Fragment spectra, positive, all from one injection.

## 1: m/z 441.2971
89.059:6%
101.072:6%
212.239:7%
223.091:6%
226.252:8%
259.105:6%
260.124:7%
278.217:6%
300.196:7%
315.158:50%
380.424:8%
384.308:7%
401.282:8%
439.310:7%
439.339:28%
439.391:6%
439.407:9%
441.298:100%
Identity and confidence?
[M+Na]+ of C26H42O4; a weak lead is Diisononyl phthalate, CC(C)CCCCCCOC(=O)c1ccccc1C(=O)OCCCCCCC(C)C or something close to it. Eluted at 34.9 min.

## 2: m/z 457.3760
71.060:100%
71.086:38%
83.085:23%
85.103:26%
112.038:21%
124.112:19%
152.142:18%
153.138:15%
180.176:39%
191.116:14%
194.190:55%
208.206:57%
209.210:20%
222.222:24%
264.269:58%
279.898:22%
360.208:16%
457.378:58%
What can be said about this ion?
Low-mass fragments fit 153.138 C9H17N2+, 124.112 C8H14N+, 71.086 C5H11+, 71.060 C3H7N2+. Eluted at 35.0 min.

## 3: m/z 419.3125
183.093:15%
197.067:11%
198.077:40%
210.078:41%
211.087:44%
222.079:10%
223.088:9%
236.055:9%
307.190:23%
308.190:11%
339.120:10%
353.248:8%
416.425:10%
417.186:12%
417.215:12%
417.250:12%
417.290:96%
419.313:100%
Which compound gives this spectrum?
Ion formula probably C24H44NaO4+. This scan alone may not settle the call. Much of the strong signal is not assigned to this ion. Eluted at 35.6 min.

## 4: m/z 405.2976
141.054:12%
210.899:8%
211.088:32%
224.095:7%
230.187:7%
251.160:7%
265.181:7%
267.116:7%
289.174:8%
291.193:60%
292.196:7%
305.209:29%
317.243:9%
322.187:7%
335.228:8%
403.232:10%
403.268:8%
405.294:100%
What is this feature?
Unknown. Eluted at 35.7 min.

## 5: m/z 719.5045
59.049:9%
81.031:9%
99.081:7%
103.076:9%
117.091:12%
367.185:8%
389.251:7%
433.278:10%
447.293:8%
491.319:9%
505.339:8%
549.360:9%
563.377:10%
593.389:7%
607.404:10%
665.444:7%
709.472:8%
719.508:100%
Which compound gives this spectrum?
Ion formula probably C40H72NaO9+. This ion alone may not settle the call. (p = 0.55). Eluted at 35.9 min.
Annotated peaks: m/z 719.508 C40H72NaO9+ precursor; m/z 505.339 C26H49O9+; m/z 491.319 C23H48NaO9+; m/z 447.293 C21H44NaO8+; m/z 433.278 C20H42NaO8+; m/z 389.251 C18H38NaO7+; m/z 117.091 C6H13O2+; m/z 103.076 C5H11O2+; m/z 99.081 C6H11O+; m/z 81.031 C3H6NaO+; m/z 59.049 C3H7O+

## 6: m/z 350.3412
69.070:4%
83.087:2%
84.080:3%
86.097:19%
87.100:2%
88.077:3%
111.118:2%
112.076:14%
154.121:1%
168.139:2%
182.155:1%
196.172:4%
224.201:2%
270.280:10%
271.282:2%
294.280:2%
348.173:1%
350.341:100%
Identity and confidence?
Tentatively the lipid FA 18:1 amide of piperidine (C23H43NO, [M+H]+). (p = 0.60). Eluted at 36.0 min.
Annotated peaks: m/z 350.341 C23H44NO+ precursor; m/z 294.280 C19H36NO+ (loss of C4H8); m/z 270.280 C17H36NO+ (loss of C6H8); m/z 224.201 C14H26NO+ (loss of C9H18); m/z 182.155 C11H20NO+ (loss of C12H24); m/z 168.139 C10H18NO+ (loss of C13H26); m/z 112.076 C6H10NO+; m/z 111.118 C8H15+; m/z 86.097 C5H12N+; m/z 84.080 C5H10N+; m/z 83.087 C6H11+; m/z 69.070 C5H9+

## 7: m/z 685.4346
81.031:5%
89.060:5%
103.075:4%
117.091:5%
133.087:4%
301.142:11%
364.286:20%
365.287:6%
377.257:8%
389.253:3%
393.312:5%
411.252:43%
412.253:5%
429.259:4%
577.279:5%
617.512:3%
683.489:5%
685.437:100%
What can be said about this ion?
Ion formula probably C42H63NaO4P+. This ion alone may not settle the call. Eluted at 36.6 min.

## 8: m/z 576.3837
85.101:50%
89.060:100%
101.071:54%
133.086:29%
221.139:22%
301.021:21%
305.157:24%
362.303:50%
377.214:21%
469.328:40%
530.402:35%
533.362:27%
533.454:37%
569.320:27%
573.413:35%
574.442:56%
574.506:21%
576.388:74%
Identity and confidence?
Low-mass fragments fit 101.071 C4H9N2O+, 89.060 C4H9O2+, 85.101 C6H13+. Often a marker: 89.060 (polyethylene glycol unit); isomers are possible. Eluted at 36.7 min.

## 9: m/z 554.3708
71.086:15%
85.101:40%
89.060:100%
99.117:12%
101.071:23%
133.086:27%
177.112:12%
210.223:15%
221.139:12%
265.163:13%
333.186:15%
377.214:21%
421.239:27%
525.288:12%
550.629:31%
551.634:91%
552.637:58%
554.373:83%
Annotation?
Low-mass fragments fit 133.086 C6H13O3+, 101.071 C4H9N2O+, 99.117 C7H15+, 89.060 C4H9O2+, 85.101 C6H13+, 71.086 C5H11+. Often a marker: 133.086 (polyethylene glycol unit), 89.060 (polyethylene glycol unit); isomers are possible. Eluted at 36.7 min.

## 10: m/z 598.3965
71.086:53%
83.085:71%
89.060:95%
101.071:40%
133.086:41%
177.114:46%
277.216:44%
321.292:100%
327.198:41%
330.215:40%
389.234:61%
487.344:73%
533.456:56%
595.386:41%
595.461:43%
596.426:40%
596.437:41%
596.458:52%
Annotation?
Low-mass fragments fit 133.086 C6H13O3+, 101.071 C4H9N2O+, 89.060 C4H9O2+, 71.086 C5H11+. Often a marker: 133.086 (polyethylene glycol unit), 89.060 (polyethylene glycol unit); isomers are possible. Eluted at 36.8 min.

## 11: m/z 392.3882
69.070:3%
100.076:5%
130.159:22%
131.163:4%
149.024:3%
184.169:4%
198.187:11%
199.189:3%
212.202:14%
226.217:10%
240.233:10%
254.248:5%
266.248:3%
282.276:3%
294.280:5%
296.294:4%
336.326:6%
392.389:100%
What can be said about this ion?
[M+H]+ of C26H49NO; a weak lead is N-octyloctadeca-9,12-dienamide, CCCCCC=CCC=CCCCCCCCC(=O)NCCCCCCCC or something close to it. (p = 0.51). Eluted at 37.0 min.
Possible structures for C26H49NO [M+H]+ (probability): 0.22 N-octyloctadeca-9,12-dienamide, CCCCCC=CCC=CCCCCCCCC(=O)NCCCCCCCC; 0.20 N,N-dibutyloctadeca-9,12-dienamide, CCCCCC=CCC=CCCCCCCCC(=O)N(CCCC)CCCC; 0.58 something else
Annotated peaks: m/z 392.389 C26H50NO+ precursor; m/z 336.326 C22H42NO+ (loss of C4H8); m/z 294.280 C19H36NO+ (loss of C7H14); m/z 266.248 C17H32NO+ (loss of C9H18); m/z 254.248 C16H32NO+ (loss of C10H18); m/z 240.233 C15H30NO+ (loss of C11H20); m/z 226.217 C14H28NO+ (loss of C12H22); m/z 212.202 C13H26NO+ (loss of C13H24); m/z 184.169 C11H22NO+; m/z 130.159 C8H20N+; m/z 100.076 C5H10NO+; m/z 69.070 C5H9+

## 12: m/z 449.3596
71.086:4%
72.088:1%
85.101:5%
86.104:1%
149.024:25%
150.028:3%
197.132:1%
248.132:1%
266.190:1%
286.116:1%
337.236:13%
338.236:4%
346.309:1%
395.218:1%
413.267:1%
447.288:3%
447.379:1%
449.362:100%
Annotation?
Ion C26H50NaO4+, likely [M+Na]+ of C26H50O4; structure open. Eluted at 37.4 min.

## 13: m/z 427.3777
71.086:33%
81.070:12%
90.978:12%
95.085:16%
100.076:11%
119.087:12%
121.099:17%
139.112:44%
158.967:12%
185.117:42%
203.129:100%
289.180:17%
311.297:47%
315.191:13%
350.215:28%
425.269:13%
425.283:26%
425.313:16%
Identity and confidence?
The ion is C26H51O4+. Eluted at 37.5 min.

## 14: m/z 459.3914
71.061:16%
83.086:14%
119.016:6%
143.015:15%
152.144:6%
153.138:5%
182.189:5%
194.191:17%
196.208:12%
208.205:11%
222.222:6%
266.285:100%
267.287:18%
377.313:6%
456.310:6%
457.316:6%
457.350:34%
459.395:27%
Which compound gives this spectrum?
Low-mass fragments fit 153.138 C9H17N2+, 152.144 C10H18N+, 83.086 C6H11+, 71.061 C3H7N2+. Eluted at 37.6 min.

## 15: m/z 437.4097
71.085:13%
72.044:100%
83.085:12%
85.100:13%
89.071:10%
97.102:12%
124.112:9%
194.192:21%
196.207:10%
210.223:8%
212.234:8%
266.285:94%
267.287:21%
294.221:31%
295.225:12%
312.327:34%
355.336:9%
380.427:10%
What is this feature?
Tentative formulas, best first: C27H53N2O2+ 0.59. If right, neutral C27H52N2O2, [M+H]+. Under C27H53N2O2+: main product ions: 355.336 C26H43+, 312.327 C20H42NO+, 266.285 C18H36N+, 210.223 C14H28N+, 196.207 C13H26N+, 194.192 C13H24N+, 124.112 C8H14N+, 97.102 C7H13+, 89.071 C3H9N2O+, 85.100 C6H13+, 83.085 C6H11+, 72.044 C3H6NO+, 71.085 C5H11+. Eluted at 37.7 min.

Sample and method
Source: Pseudomonas aurantiaca
Mass spectrometer: maXis
Study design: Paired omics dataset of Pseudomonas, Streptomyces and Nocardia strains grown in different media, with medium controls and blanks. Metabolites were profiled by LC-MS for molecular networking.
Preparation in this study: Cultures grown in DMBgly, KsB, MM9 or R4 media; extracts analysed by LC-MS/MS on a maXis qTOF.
This injection: medium: KsB; strain: PB-St2
Title: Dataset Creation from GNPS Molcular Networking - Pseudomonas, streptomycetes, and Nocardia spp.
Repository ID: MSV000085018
